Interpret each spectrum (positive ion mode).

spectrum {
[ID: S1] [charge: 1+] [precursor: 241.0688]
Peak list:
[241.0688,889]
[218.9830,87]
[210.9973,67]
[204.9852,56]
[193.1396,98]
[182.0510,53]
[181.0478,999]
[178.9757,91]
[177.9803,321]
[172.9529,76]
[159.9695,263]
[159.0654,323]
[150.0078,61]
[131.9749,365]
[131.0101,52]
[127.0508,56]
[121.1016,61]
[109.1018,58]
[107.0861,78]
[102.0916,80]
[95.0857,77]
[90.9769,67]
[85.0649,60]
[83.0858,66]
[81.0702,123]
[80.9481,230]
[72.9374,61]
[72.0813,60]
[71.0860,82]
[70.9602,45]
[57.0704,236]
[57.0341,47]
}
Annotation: Tentatively triacetin, CC(=O)OCC(COC(C)=O)OC(C)=O (C9H14O6, [M+Na]+). Elutes at 75 s.
Candidates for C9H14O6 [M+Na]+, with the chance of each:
  triacetin, CC(=O)OCC(COC(C)=O)OC(C)=O (63%)
  1,1-diacetyloxypropan-2-yl acetate, CC(=O)OC(C)C(OC(C)=O)OC(C)=O (4%)
  dimethyl 3-acetyloxypentanedioate, COC(=O)CC(CC(=O)OC)OC(C)=O (4%)
  dimethyl 2-acetyloxypentanedioate, COC(=O)CCC(OC(C)=O)C(=O)OC (3%)
  not listed (26%)
Peak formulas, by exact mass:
  241.0688 C9H14NaO6+ (precursor)
  181.0478 C7H10NaO4+ (loss of C2H4O2)
  159.0654 C7H11O4+ (loss of C2H3NaO2)
  95.0857 C7H11+ (loss of C2H3NaO6)
  85.0649 C5H9O+ (loss of C4H5NaO5)
  83.0858 C6H11+ (loss of C3H3NaO6)
  81.0702 C6H9+ (loss of C3H5NaO6)
  71.0860 C5H11+ (loss of C4H3NaO6)
  57.0704 C4H9+ (loss of C5H5NaO6)
  57.0341 C3H5O+ (loss of C6H9NaO5)

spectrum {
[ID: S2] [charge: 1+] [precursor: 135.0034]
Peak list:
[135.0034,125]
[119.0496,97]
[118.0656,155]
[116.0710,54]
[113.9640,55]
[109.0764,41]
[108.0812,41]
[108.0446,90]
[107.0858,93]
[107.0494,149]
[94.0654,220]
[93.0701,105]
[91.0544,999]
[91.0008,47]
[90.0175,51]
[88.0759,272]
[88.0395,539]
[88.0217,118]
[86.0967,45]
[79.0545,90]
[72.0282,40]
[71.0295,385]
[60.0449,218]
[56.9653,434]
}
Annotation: No annotation. Elutes at 74 s.

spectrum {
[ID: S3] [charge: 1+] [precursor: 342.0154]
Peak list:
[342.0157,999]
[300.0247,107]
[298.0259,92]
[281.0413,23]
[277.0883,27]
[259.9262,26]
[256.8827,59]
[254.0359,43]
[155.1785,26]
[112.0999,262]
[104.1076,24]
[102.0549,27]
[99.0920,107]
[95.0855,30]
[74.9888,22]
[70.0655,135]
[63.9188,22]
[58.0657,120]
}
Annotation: Losses from the precursor: CO2 to 298.0259. Low-mass fragments fit 104.1076 C5H14NO+, 102.0549 C4H8NO2+, 99.0920 C5H11N2+, 95.0855 C7H11+, 70.0655 C4H8N+, 58.0657 C3H8N+. Possible markers: 70.0655 (proline immonium). Elutes at 75 s.

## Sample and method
Organism or sample type: Mus musculus
Mass spectrometer: Q Exactive
Preparation in this study: Blood plasma untargeted LC-MS/MS on a Q Exactive.
This injection: material: blood plasma; time: 10 weeks
Data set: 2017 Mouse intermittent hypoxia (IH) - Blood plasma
